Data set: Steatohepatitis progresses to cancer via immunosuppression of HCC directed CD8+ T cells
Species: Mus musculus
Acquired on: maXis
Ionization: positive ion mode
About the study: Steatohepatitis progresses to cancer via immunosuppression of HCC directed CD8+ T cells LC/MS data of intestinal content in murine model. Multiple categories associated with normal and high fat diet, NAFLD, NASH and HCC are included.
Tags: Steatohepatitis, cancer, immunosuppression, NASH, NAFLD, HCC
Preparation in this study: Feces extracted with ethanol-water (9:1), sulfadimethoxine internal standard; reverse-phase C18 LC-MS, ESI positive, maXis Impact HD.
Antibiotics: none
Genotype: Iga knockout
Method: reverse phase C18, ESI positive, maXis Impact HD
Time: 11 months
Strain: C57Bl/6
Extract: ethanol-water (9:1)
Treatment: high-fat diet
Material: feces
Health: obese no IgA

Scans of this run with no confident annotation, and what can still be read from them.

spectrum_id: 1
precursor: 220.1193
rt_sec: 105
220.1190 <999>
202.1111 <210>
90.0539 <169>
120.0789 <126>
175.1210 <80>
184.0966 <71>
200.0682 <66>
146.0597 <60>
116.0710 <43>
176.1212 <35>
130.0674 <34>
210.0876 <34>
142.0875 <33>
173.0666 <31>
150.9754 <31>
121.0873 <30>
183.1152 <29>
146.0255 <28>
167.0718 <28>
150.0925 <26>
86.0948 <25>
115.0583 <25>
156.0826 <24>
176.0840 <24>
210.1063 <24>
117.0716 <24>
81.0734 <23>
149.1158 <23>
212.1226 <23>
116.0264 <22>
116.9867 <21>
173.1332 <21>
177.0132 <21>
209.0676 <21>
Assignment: Ion formula probably C9H18NO5+.

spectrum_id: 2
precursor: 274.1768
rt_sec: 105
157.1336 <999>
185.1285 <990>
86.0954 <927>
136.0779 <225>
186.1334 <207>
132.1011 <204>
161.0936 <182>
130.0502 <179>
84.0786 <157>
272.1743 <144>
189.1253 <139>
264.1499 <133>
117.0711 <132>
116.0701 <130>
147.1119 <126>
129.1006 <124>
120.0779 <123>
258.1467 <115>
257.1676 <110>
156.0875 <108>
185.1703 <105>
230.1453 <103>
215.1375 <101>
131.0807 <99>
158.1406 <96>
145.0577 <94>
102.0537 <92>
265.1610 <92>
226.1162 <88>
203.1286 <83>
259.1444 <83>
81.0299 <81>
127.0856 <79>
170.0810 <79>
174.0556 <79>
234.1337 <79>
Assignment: Ion C12H24N3O4+, likely [M+H]+ of C12H23N3O4; structure open.
Assigned peaks: 86.0954 C5H12N+ | 116.0701 C5H10NO2+ | 127.0856 C6H11N2O+ | 130.0502 C5H8NO3+ | 131.0807 C5H11N2O2+ | 132.1011 C6H14NO2+ | 147.1119 C6H15N2O2+ | 157.1336 C8H17N2O+ | 170.0810 C8H12NO3+ | 185.1285 C9H17N2O2+ | 189.1253 C11H15N3+• | 203.1286 C10H19O4+

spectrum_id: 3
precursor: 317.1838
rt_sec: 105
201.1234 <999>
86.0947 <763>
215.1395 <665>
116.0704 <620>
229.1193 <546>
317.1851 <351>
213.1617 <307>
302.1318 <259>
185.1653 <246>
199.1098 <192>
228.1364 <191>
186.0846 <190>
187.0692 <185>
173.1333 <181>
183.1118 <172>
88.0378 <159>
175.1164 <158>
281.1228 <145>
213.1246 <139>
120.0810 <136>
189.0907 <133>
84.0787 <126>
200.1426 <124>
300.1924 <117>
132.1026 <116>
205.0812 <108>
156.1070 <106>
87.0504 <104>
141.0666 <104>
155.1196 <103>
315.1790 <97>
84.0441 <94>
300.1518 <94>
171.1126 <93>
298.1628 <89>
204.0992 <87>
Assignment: Ion C13H25N4O5+, likely [M+H]+ of C13H24N4O5; structure open.
Assigned peaks: 84.0441 C4H6NO+ | 116.0704 C5H10NO2+ | 120.0810 C8H10N+ | 132.1026 C6H14NO2+ | 141.0666 C6H9N2O2+ | 171.1126 C8H15N2O2+ | 183.1118 C9H15N2O2+ | 185.1653 C10H21N2O+ | 199.1098 C12H13N3+• | 201.1234 C9H17N2O3+ | 205.0812 C7H13N2O5+ | 213.1246 C10H17N2O3+ | 215.1395 C10H19N2O3+ | 229.1193 C10H17N2O4+ | 317.1851 precursor

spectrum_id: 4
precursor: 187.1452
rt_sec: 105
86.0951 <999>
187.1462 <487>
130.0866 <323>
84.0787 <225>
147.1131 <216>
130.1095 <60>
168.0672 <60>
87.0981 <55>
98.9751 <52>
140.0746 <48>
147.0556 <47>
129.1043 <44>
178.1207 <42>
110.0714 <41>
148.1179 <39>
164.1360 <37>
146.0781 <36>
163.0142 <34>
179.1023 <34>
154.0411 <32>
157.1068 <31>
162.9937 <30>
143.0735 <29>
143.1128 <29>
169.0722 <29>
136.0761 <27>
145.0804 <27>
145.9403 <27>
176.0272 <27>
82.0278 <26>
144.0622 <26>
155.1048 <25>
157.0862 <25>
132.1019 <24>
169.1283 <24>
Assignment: Composition C9H19N2O2+; not identified further. A better scan would help confirm this.

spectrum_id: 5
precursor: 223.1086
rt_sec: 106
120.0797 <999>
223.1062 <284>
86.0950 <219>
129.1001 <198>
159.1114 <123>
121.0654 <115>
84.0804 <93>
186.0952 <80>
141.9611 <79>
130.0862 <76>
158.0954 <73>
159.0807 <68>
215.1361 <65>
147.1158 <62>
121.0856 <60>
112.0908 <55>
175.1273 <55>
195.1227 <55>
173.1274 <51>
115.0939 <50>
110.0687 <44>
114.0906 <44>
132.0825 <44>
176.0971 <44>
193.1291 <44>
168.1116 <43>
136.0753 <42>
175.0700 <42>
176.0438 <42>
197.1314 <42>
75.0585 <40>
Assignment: Ion C11H15N2O3+, likely [M+H]+ of C11H14N2O3; structure open. Likely class: Carboxylic acids and derivatives.
Assigned peaks: 84.0804 C5H10N+ | 114.0906 C6H12NO+ | 120.0797 C8H10N+ | 121.0654 C8H9O+ | 130.0862 C6H12NO2+ | 136.0753 C8H10NO+ | 223.1062 precursor

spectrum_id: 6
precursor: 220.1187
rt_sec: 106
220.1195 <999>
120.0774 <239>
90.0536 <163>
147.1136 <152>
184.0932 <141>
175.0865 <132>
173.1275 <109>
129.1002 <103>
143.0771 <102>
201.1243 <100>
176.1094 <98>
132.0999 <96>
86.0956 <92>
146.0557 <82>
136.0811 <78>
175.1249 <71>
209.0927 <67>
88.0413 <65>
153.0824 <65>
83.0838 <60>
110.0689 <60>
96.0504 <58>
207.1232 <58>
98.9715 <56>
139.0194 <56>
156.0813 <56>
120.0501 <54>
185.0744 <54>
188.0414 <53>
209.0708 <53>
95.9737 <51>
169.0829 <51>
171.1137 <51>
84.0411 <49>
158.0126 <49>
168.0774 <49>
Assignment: Ion formula probably C9H18NO5+.

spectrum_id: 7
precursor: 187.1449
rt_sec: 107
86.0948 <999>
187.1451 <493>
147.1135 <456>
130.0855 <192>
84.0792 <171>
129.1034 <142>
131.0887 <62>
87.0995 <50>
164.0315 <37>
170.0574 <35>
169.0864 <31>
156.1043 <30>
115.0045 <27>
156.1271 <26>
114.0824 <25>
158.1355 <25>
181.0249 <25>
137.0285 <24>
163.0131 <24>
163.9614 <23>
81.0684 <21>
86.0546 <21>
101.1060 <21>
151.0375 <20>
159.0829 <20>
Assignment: Composition C9H19N2O2+; not identified further. A better scan would help confirm this.

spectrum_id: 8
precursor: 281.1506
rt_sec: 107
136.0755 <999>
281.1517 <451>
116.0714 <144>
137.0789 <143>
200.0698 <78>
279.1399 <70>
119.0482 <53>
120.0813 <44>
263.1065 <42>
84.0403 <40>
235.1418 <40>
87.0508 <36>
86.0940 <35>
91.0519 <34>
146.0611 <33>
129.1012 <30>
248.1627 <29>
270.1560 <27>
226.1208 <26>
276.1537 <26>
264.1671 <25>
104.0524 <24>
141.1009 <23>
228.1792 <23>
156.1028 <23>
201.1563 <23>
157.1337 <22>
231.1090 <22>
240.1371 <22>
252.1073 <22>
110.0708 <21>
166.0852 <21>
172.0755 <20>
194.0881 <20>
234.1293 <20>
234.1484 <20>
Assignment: Tentatively Tyrosyl-Valine, CC(C)C(NC(=O)C(N)Cc1ccc(O)cc1)C(=O)O or a related isomer (C14H20N2O4, [M+H]+).
Assigned peaks: 116.0714 C5H10NO2+ | 119.0482 C8H7O+ | 120.0813 C8H10N+ | 136.0755 C8H10NO+ | 200.0698 C12H10NO2+ | 281.1517 precursor
Candidates for C14H20N2O4 [M+H]+, with the chance of each: Tyrosyl-Valine, CC(C)C(NC(=O)C(N)Cc1ccc(O)cc1)C(=O)O 0.22 | CCCC(NC(=O)C(N)Cc1ccc(O)cc1)C(=O)O (in silico) 0.03 | not listed 0.75

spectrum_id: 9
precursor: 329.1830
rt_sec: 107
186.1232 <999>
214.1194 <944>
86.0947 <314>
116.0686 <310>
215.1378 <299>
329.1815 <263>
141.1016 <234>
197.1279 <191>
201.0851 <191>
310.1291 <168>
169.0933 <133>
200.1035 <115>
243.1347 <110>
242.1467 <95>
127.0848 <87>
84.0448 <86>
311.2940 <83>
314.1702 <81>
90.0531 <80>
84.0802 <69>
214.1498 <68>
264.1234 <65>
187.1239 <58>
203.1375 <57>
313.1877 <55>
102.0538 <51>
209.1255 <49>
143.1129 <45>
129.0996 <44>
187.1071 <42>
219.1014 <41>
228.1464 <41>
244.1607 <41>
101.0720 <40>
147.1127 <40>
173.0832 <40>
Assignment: Ion C14H25N4O5+, likely [M+H]+ of C14H24N4O5; structure open.
Assigned peaks: 84.0448 C4H6NO+ | 84.0802 C5H10N+ | 101.0720 C4H9N2O+ | 141.1016 C7H13N2O+ | 147.1127 C6H15N2O2+ | 186.1232 C8H16N3O2+ | 187.1071 C8H15N2O3+ | 197.1279 C10H17N2O2+ | 200.1035 C8H14N3O3+ | 214.1194 C9H16N3O3+ | 215.1378 C10H19N2O3+ | 243.1347 C11H19N2O4+ | 329.1815 precursor
Candidates for C14H24N4O5 [M+H]+, with the chance of each: Asn-Val-Pro, CC(C)C(NC(=O)C(N)CC(N)=O)C(=O)N1CCCC1C(=O)O 0.19 | not listed 0.81

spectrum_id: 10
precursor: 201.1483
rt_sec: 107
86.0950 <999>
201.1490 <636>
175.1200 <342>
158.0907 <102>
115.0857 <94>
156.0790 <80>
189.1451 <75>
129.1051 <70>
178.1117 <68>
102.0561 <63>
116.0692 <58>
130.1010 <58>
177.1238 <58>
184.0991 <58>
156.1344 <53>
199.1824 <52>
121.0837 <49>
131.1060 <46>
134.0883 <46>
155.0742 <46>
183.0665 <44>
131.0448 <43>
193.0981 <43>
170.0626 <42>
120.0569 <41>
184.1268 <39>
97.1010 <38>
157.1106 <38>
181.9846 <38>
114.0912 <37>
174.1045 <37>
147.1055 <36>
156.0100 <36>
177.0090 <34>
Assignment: Unassigned.

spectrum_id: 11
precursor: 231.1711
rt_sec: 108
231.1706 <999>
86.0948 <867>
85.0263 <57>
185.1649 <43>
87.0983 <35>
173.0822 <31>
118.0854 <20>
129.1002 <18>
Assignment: Composition C11H23N2O3+; not identified further. A better scan would help confirm this.

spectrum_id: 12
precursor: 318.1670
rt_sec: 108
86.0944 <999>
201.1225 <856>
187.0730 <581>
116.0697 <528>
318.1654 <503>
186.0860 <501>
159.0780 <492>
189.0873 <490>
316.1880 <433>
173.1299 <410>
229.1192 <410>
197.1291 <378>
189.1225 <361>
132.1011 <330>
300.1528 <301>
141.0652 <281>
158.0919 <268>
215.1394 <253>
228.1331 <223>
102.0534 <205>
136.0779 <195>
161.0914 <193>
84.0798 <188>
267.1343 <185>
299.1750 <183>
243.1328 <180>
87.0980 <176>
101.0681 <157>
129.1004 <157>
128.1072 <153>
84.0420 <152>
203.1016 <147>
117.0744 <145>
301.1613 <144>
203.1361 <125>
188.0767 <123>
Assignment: Ion C13H24N3O6+, likely [M+H]+ of C13H23N3O6; structure open.
Assigned peaks: 84.0798 C5H10N+ | 116.0697 C5H10NO2+ | 128.1072 C7H14NO+ | 132.1011 C6H14NO2+ | 141.0652 C6H9N2O2+ | 158.0919 C6H12N3O2+ | 159.0780 C9H9N3+• | 161.0914 C6H13N2O3+ | 187.0730 C10H9N3O+• | 189.0873 C7H13N2O4+ | 189.1225 C8H17N2O3+ | 197.1291 C10H17N2O2+ | 201.1225 C9H17N2O3+ | 203.1016 C8H15N2O4+ | 215.1394 C10H19N2O3+ | 228.1331 C10H18N3O3+ | 229.1192 C10H17N2O4+ | 243.1328 C11H19N2O4+ | 301.1613 C13H23N3O5+• | 318.1654 precursor
Candidates for C13H23N3O6 [M+H]+, with the chance of each: Gly-Glu-Leu, CC(C)CC(NC(=O)C(CCC(=O)O)NC(=O)CN)C(=O)O 0.07 | Leu-Asp-Ala, CC(C)CC(N)C(=O)NC(CC(=O)O)C(=O)NC(C)C(=O)O 0.06 | Leu-Glu-Gly, CC(C)CC(N)C(=O)NC(CCC(=O)O)C(=O)NCC(=O)O 0.04 | Ala-Asp-Leu, CC(C)CC(NC(=O)C(CC(=O)O)NC(=O)C(C)N)C(=O)O 0.03 | Ile-Asp-Ala, CCC(C)C(N)C(=O)NC(CC(=O)O)C(=O)NC(C)C(=O)O 0.03 | not listed 0.77

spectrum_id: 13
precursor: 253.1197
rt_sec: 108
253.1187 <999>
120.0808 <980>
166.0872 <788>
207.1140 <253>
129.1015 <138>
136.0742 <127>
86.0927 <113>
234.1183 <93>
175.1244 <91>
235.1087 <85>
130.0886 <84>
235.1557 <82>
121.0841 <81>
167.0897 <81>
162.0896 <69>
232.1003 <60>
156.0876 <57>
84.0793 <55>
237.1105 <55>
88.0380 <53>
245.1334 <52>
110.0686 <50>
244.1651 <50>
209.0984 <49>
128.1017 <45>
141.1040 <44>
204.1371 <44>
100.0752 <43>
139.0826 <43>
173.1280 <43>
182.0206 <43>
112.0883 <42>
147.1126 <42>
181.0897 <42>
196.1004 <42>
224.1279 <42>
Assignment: Likely Ser-phe, NC(CO)C(=O)NC(Cc1ccccc1)C(=O)O or a close isomer (C12H16N2O4, [M+H]+).
Assigned peaks: 100.0752 C5H10NO+ | 120.0808 C8H10N+ | 129.1015 C6H13N2O+ | 166.0872 C9H12NO2+ | 207.1140 C11H15N2O2+ | 235.1087 C12H15N2O3+ | 253.1187 precursor
Candidates for C12H16N2O4 [M+H]+, with the chance of each: Ser-phe, NC(CO)C(=O)NC(Cc1ccccc1)C(=O)O 0.71 | not listed 0.29

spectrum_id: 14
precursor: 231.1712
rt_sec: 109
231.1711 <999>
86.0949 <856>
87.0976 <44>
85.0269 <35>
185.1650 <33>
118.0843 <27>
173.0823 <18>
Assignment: Composition C11H23N2O3+; not identified further. A better scan would help confirm this.

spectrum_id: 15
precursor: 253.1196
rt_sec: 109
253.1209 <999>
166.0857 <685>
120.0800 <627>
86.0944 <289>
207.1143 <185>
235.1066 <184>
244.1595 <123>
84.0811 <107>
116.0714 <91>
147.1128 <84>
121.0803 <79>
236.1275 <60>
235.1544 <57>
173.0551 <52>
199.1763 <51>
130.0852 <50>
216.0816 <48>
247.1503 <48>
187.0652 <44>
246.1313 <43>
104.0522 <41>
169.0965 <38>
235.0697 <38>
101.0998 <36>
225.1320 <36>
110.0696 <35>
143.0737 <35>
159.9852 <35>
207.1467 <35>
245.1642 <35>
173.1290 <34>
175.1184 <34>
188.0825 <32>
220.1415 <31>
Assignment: Precursor loses CH2O2 to 207.1143. Low-mass fragments fit 173.0551 C6H9N2O4+, 116.0714 C5H10NO2+, 84.0811 C5H10N+. Possible markers: 84.0811 (lysine or pipecolate immonium).

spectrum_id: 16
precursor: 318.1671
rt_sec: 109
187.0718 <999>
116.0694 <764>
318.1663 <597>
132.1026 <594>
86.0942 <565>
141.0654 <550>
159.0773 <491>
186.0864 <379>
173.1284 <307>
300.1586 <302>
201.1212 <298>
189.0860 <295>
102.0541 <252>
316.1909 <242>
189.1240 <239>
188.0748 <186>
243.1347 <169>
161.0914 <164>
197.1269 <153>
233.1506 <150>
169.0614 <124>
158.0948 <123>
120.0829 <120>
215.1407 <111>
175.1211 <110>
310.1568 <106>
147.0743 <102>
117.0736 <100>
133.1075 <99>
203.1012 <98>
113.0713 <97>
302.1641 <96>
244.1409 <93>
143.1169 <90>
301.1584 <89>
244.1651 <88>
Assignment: Ion C13H24N3O6+, likely [M+H]+ of C13H23N3O6; structure open. A better scan would help confirm this.
Assigned peaks: 102.0541 C4H8NO2+ | 113.0713 C5H9N2O+ | 132.1026 C6H14NO2+ | 141.0654 C6H9N2O2+ | 143.1169 C7H15N2O+ | 159.0773 C6H11N2O3+ | 161.0914 C6H13N2O3+ | 169.0614 C7H9N2O3+ | 173.1284 C8H17N2O2+ | 186.0864 C7H12N3O3+ | 187.0718 C7H11N2O4+ | 189.0860 C7H13N2O4+ | 189.1240 C8H17N2O3+ | 233.1506 C10H21N2O4+ | 243.1347 C11H19N2O4+ | 244.1651 C11H22N3O3+ | 318.1663 precursor
